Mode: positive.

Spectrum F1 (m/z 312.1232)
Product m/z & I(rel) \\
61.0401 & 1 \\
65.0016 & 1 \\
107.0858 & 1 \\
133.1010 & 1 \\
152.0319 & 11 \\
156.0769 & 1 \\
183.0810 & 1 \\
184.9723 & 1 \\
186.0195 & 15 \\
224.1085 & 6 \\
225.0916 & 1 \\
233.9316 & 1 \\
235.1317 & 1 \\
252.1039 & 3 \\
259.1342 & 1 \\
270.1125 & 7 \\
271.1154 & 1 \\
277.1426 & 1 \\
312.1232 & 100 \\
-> Likely formula C13H23NO4S ([M+Na]+, ion C13H23NNaO4S+). Class: Carboxylic acids and derivatives. This ion alone may not settle the call. Confidence 0.87. RT 3.2 min.
Peaks: 312.1232 = C13H23NNaO4S+ (precursor) | 270.1125 = C11H21NNaO3S+ (C2H2O lost) | 252.1039 = C11H19NNaO2S+ (C2H4O2 lost) | 225.0916 = C10H18NaO2S+ (C3H5NO2 lost) | 224.1085 = C10H19NNaOS+ (C3H4O3 lost) | 186.0195 = C5H9NNaO3S+ (C8H14O lost) | 183.0810 = C8H16NaOS+ (C5H7NO3 lost) | 152.0319 = C5H7NNaO3+ (C8H16OS lost) | 133.1010 = C10H13+ (C3H10NNaO4S lost) | 107.0858 = C8H11+

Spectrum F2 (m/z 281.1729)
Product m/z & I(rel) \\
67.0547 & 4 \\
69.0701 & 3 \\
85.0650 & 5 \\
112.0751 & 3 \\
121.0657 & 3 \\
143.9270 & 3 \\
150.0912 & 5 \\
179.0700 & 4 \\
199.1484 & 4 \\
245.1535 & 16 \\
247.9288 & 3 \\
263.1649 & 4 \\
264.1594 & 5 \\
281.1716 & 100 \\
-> Fragments with one fitting formula: 85.0650 C5H9O+, 69.0701 C5H9+, 67.0547 C5H7+. RT 3.2 min.

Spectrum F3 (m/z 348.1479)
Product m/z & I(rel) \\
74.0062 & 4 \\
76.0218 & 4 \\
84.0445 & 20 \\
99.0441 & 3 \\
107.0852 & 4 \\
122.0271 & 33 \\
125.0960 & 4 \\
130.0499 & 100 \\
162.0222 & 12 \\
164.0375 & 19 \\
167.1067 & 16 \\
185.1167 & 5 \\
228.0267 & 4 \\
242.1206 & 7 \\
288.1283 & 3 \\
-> Formula candidates: C15H26NO6S+ (91% of fragment height). Under C15H26NO6S+: main product ions: 242.1206 C12H20NO2S+, 185.1167 C10H17O3+, 167.1067 C10H15O2+, 164.0375 C5H10NO3S+, 162.0222 C5H8NO3S+, 130.0499 C5H8NO3+, 125.0960 C8H13O+, 122.0271 C3H8NO2S+, 84.0445 C4H6NO+, 76.0218 C2H6NS+, 74.0062 C2H4NS+. RT 3.2 min.

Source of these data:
Source: Rattus norvegicus
Acquired on: Q Exactive
Preparation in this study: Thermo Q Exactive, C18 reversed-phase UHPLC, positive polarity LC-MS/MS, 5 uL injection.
Material: urine
Method: C18 RP-UHPLC, Q Exactive, positive mode
